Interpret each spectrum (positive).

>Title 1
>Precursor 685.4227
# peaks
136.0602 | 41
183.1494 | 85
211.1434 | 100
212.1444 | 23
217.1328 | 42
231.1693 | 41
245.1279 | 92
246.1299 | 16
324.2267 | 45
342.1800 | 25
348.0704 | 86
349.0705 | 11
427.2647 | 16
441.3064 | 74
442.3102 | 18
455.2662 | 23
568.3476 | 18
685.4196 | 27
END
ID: Ion C36H57N6O7+, likely [M+H]+ of C36H56N6O7; structure open. A better scan would help confirm this. (p = 0.79). RT 548 s.
Fragment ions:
- m/z 568.3476 C31H46N5O5+
- m/z 348.0704 C17H10N5O4+
- m/z 245.1279 C14H17N2O2+
- m/z 231.1693 C11H23N2O3+
- m/z 217.1328 C13H17N2O+
- m/z 211.1434 C11H19N2O2+
- m/z 183.1494 C10H19N2O+
Possible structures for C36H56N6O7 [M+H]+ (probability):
- CCC(C)C(NC(=O)C(NC(=O)C1CCCN1C(=O)C(Cc1ccccc1)NC(=O)C1CCCN1)C(C)CC)C(=O)NC(C(=O)O)C(C)C, p=9%
- CCC(C)C(NC(=O)C1CCCN1C(=O)C(Cc1ccccc1)NC(=O)C1CCCN1)C(=O)NC(CC(C)C)C(=O)NC(C(=O)O)C(C)C (in silico), p=3%
- other, p=88%

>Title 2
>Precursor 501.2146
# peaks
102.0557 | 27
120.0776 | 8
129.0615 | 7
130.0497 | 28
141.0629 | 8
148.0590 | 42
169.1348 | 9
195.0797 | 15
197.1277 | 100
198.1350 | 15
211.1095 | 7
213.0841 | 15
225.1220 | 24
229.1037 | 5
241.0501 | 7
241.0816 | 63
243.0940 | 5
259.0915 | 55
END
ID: Ion C21H33N4O10+, likely [M+H]+ of C21H32N4O10; structure open. (p = 0.85). RT 567 s.
Fragment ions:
- m/z 241.0816 C10H13N2O5+
- m/z 213.0841 C4H13N4O6+
- m/z 197.1277 C10H17N2O2+
- m/z 195.0797 C14H11O+
- m/z 169.1348 C9H17N2O+
- m/z 130.0497 C5H8NO3+
- m/z 120.0776 C3H10N3O2+
- m/z 102.0557 C4H8NO2+
Possible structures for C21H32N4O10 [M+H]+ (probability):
- CC(C)CC(NC(=O)C1CCC(=O)N1)C(=O)NC(CCC(=O)O)C(=O)NC(CCC(=O)O)C(=O)O (in silico), p=8%
- CCC(C)C(NC(=O)C1CCC(=O)N1)C(=O)NC(CCC(=O)O)C(=O)NC(CCC(=O)O)C(=O)O (in silico), p=7%
- other, p=85%

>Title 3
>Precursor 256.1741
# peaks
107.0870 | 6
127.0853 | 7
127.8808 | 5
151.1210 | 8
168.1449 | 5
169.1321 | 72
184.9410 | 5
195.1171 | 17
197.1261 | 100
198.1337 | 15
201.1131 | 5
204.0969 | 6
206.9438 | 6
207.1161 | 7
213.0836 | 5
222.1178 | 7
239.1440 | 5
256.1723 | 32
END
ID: Ion C11H22N5O2+, likely [M+H]+ of C11H21N5O2; structure open. A better scan would help confirm this. (p = 0.77). RT 488 s.
Fragment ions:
- m/z 198.1337 C8H16N5O+ (C3H6O lost)
- m/z 107.0870 C8H11+
Possible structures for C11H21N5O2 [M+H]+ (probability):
- CC(C)C1NC(=O)C(CCCNC(=N)N)NC1=O (in silico), p=12%
- other, p=88%

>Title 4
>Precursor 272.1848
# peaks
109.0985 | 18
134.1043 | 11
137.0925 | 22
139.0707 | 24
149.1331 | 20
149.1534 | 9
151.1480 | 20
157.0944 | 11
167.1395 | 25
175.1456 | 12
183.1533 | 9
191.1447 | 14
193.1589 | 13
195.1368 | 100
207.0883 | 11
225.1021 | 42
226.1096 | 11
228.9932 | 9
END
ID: Best ion formula, uncertain: C14H26NO4+. RT 627 s.

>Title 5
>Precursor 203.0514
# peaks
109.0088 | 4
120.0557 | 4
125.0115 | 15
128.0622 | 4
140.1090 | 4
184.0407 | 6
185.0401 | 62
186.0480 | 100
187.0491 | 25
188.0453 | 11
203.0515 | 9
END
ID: [M+H]+ of C12H10OS; best candidate, uncertain: Diphenylsulfoxide, [O-][S+](c1ccccc1)c1ccccc1. A better scan would help confirm this. (p = 0.56). RT 611 s.
Fragment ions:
- m/z 203.0515 C12H11OS+ precursor
- m/z 185.0401 C12H9S+ (H2O lost)
- m/z 109.0088 C6H5S+ (C6H6O lost)
Possible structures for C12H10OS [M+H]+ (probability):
- Diphenylsulfoxide, [O-][S+](c1ccccc1)c1ccccc1, p=56%
- other, p=44%

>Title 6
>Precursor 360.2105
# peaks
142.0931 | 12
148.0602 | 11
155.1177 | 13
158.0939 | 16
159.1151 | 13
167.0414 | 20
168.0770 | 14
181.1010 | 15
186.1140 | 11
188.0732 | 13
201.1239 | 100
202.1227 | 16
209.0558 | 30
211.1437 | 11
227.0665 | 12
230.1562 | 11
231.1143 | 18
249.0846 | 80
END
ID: Unknown. RT 550 s.

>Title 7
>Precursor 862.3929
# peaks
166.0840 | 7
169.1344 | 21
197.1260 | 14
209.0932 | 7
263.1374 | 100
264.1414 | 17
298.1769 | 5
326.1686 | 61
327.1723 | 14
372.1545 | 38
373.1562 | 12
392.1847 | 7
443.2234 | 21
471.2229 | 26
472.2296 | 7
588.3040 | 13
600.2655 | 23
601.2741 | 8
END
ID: Ion C43H56N7O12+, likely [M+H]+ of C43H55N7O12; structure open. (p = 0.80). RT 583 s.
Fragment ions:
- m/z 209.0932 C10H13N2O3+
- m/z 197.1260 C5H17N4O4+
- m/z 169.1344 C9H17N2O+

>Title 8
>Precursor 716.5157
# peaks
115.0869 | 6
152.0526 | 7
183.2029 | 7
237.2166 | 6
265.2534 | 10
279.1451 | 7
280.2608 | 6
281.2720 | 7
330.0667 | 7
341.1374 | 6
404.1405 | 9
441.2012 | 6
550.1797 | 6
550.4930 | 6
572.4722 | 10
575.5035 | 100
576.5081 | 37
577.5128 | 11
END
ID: Likely the lipid PE 34:2 (C39H74NO8P, [M+H]+). (p = 0.75). RT 609 s.
Fragment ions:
- m/z 575.5035 C37H67O4+
- m/z 280.2608 C18H34NO+
- m/z 265.2534 C18H33O+

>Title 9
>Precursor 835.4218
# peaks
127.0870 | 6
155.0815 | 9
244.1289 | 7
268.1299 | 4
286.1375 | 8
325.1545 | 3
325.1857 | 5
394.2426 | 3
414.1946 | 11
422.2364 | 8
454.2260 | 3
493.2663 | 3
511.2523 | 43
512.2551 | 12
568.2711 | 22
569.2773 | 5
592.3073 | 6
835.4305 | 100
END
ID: Best ion formula, uncertain: C37H59N10O12+. (p = 0.75). RT 504 s.
Fragment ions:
- m/z 835.4305 C37H59N10O12+ precursor
- m/z 155.0815 C7H11N2O2+
- m/z 127.0870 C6H11N2O+

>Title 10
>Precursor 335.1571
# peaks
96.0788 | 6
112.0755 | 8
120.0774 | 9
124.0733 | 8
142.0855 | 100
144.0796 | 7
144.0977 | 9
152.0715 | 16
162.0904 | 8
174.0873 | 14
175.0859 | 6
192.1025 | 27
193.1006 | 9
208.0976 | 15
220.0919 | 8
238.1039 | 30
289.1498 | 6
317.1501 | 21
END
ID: Best ion formula, uncertain: C17H23N2O5+. A better scan would help confirm this. (p = 0.64). RT 557 s.
Fragment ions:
- m/z 317.1501 C17H21N2O4+ (H2O lost)
- m/z 208.0976 C11H14NO3+
- m/z 193.1006 C15H13+
- m/z 192.1025 C11H14NO2+
- m/z 175.0859 C10H11N2O+
- m/z 162.0904 C10H12NO+
- m/z 152.0715 C8H10NO2+
- m/z 144.0796 C10H10N+
- m/z 142.0855 C7H12NO2+
- m/z 112.0755 C6H10NO+

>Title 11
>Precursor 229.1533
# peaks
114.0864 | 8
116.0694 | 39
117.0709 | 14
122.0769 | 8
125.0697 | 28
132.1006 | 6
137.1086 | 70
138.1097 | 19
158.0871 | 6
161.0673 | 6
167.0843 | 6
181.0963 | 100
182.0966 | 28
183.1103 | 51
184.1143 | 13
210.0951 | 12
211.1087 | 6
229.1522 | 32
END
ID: Losses from the precursor: C2H6O to 183.1103. Fragments with one fitting formula: 137.1086 C8H13N2+, 116.0694 C5H10NO2+. RT 507 s.

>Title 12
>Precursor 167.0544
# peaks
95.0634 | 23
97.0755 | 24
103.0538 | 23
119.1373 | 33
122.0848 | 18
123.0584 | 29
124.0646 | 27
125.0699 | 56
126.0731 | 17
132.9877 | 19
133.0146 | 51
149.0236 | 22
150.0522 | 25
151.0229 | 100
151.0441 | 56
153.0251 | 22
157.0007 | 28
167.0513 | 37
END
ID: Best ion formula, uncertain: C5H11O6+. A better scan would help confirm this. Some main peaks are unassigned, so the spectrum may be mixed. RT 571 s.

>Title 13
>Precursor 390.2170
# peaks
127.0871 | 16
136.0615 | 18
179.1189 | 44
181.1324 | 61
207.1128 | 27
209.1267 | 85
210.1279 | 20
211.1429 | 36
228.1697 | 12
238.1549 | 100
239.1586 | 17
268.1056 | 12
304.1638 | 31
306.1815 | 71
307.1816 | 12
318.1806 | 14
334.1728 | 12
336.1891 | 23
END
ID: Unknown. RT 375 s.

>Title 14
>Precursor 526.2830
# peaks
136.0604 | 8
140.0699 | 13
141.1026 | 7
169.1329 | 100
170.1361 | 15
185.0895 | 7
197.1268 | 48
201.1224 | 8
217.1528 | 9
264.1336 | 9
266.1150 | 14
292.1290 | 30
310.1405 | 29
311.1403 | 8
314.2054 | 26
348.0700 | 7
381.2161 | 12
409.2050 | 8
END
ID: Ion C24H40N5O8+, likely [M+H]+ of C24H39N5O8; structure open. (p = 0.84). RT 543 s.
Fragment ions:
- m/z 409.2050 C19H29N4O6+
- m/z 310.1405 C14H20N3O5+
- m/z 292.1290 C14H18N3O4+
- m/z 264.1336 C13H18N3O3+
- m/z 201.1224 C9H17N2O3+
- m/z 169.1329 C9H17N2O+
- m/z 141.1026 C7H13N2O+
- m/z 140.0699 C7H10NO2+
Possible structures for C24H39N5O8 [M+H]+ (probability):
- CC(C)C(NC(=O)C(NC(=O)C1CCCN1C(=O)C(NC(=O)C1CCC(=O)N1)C(C)O)C(C)C)C(=O)O (in silico), p=15%
- other, p=85%

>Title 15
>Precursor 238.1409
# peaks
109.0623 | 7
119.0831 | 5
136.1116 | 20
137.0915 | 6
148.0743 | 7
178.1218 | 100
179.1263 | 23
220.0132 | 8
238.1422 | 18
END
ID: Ion C13H20NO3+, likely [M+H]+ of C13H19NO3; structure open. A better scan would help confirm this. (p = 0.79). RT 633 s.
Fragment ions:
- m/z 238.1422 C13H20NO3+ precursor
- m/z 178.1218 C11H16NO+ (C2H4O2 lost)
- m/z 148.0743 C9H10NO+ (C4H10O2 lost)
- m/z 136.1116 C9H14N+

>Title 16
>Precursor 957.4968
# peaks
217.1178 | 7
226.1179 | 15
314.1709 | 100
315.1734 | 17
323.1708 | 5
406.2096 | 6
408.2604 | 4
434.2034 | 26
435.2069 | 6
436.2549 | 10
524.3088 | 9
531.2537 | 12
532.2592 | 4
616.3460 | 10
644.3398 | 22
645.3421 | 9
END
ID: Ion C45H69N10O13+, likely [M+H]+ of C45H68N10O13; structure open. (p = 0.74). RT 536 s.

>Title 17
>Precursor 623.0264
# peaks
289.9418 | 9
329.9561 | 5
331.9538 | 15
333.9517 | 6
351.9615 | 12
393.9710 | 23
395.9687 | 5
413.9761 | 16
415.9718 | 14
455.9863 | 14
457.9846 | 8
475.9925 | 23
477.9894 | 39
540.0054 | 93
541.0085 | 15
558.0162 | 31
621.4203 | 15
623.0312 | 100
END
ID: Reads as inorganic or metal-containing ion. (p = 0.80). RT 634 s.

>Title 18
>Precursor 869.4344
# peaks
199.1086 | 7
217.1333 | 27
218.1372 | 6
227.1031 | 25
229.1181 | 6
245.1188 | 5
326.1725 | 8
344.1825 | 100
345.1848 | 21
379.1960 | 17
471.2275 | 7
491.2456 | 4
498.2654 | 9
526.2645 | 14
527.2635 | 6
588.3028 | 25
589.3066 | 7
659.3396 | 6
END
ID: Best ion formula, uncertain: C42H61N8O12+. (p = 0.69). RT 574 s.
Fragment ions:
- m/z 217.1333 C13H17N2O+
- m/z 199.1086 C9H15N2O3+

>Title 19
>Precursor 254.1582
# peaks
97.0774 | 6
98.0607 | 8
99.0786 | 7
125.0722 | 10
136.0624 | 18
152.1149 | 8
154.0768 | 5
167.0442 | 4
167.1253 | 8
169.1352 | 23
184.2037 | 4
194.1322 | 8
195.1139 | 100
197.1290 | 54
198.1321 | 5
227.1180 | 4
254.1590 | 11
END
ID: Best ion formula, uncertain: C11H20N5O2+. A better scan would help confirm this. (p = 0.60). RT 456 s.
Fragment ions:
- m/z 254.1590 C11H20N5O2+ precursor
- m/z 197.1290 C10H17N2O2+ (CH3N3 lost)
- m/z 195.1139 C10H15N2O2+ (CH5N3 lost)
- m/z 169.1352 C9H17N2O+ (C2H3N3O lost)
- m/z 136.0624 C5H6N5+
- m/z 125.0722 C6H9N2O+
- m/z 98.0607 C5H8NO+
- m/z 97.0774 C5H9N2+
Possible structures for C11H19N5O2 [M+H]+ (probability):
- Verpacamide A, NC(N)=NCCCC1NC(=O)C2CCCN2C1=O, p=33%
- other, p=67%

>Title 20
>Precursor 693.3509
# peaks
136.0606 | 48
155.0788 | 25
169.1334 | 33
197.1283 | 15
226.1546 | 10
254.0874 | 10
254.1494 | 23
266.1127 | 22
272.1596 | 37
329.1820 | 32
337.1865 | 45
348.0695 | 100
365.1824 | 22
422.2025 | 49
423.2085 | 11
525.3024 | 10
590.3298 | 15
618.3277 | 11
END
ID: Ion C31H49N8O10+, likely [M+H]+ of C31H48N8O10; structure open. (p = 0.72). RT 540 s.
Fragment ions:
- m/z 618.3277 C29H44N7O8+ (C2H5NO2 lost)
- m/z 590.3298 C28H44N7O7+
- m/z 254.1494 C12H20N3O3+
- m/z 226.1546 C11H20N3O2+
- m/z 197.1283 C10H17N2O2+
- m/z 169.1334 C9H17N2O+

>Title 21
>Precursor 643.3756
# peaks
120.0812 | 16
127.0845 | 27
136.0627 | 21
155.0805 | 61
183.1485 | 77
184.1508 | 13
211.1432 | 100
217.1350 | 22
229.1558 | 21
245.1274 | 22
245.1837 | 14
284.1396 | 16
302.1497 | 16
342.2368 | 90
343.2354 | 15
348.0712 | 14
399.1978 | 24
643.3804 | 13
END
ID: [M+H]+ of C33H50N6O7; a weak lead is CCC(C)C(NC(=O)C1CCCN1C(=O)C(Cc1ccccc1)NC(=O)C1CCCN1C(=O)CN)C(=O)NC(CC(C)C)C(=O)O or something close to it. (p = 0.50). RT 544 s.
Fragment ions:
- m/z 643.3804 C33H51N6O7+ precursor
- m/z 399.1978 C16H27N6O6+
- m/z 348.0712 C17H10N5O4+
- m/z 302.1497 C16H20N3O3+
- m/z 284.1396 C16H18N3O2+
- m/z 245.1837 C12H25N2O3+
- m/z 245.1274 C14H17N2O2+
- m/z 229.1558 C11H21N2O3+
- m/z 217.1350 C13H17N2O+
- m/z 211.1432 C11H19N2O2+
- m/z 183.1485 C10H19N2O+
- m/z 155.0805 C7H11N2O2+
- m/z 136.0627 C5H6N5+
- m/z 120.0812 C8H10N+
Possible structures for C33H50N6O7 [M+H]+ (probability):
- CCC(C)C(NC(=O)C(NC(=O)C1CCCN1C(=O)C(Cc1ccccc1)NC(=O)C1CCCN1C(=O)CN)C(C)CC)C(=O)O, p=9%
- CCC(C)C(NC(=O)C1CCCN1C(=O)C(Cc1ccccc1)NC(=O)C1CCCN1C(=O)CN)C(=O)NC(CC(C)C)C(=O)O, p=3%
- other, p=88%

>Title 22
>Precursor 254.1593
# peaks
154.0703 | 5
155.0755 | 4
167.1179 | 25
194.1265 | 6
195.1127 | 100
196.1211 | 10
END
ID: Ion C11H20N5O2+, likely [M+H]+ of C11H19N5O2; structure open. A better scan would help confirm this. (p = 0.72). RT 415 s.
Fragment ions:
- m/z 195.1127 C10H15N2O2+ (CH5N3 lost)
- m/z 194.1265 C10H16N3O+ (CH4N2O lost)
- m/z 167.1179 C9H15N2O+ (C2H5N3O lost)
Possible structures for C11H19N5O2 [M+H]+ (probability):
- Verpacamide A, NC(N)=NCCCC1NC(=O)C2CCCN2C1=O, p=47%
- other, p=53%

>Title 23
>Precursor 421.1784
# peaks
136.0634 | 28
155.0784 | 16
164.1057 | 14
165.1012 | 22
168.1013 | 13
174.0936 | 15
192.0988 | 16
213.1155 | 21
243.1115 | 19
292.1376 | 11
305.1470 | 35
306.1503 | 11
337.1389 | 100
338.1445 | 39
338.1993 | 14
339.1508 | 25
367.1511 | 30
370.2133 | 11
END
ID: Losses from the precursor: C5H7NO3 to 292.1376. Candidate ion formulas, none certain: C21H29N2O5S+ (score 0.11, explains 92%). RT 396 s.

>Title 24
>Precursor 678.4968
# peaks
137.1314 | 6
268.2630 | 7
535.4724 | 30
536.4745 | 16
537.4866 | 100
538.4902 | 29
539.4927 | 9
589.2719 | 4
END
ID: Candidate ion formulas, none certain: C39H68NO8+ (score 0.20, explains 74%). RT 675 s.

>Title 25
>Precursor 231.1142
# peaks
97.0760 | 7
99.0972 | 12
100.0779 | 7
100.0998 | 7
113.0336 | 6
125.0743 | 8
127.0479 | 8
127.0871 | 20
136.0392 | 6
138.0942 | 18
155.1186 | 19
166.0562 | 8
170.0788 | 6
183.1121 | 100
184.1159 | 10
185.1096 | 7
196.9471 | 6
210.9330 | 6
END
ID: [M+H]+ of C10H18N2O2S; a weak lead is 3-(2-methylsulfanylethyl)-6-propan-2-ylpiperazine-2,5-dione, CSCCC1NC(=O)C(C(C)C)NC1=O or something close to it. A better scan would help confirm this. (p = 0.65). RT 552 s.
Fragment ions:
- m/z 185.1096 C9H17N2S+ (CH2O2 lost)
- m/z 183.1121 C9H15N2O2+ (CH4S lost)
- m/z 155.1186 C8H15N2O+ (C2H4OS lost)
- m/z 127.0871 C6H11N2O+
- m/z 113.0336 C4H5N2O2+
- m/z 97.0760 C5H9N2+
Possible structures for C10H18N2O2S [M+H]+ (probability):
- 3-(2-methylsulfanylethyl)-6-propan-2-ylpiperazine-2,5-dione, CSCCC1NC(=O)C(C(C)C)NC1=O, p=65%
- other, p=35%

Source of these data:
Study organism: Colostethus panamansis
Instrument: maXis
Medium: R2A broth
Extract: ethyl acetate
Setting: ventral skin
Study: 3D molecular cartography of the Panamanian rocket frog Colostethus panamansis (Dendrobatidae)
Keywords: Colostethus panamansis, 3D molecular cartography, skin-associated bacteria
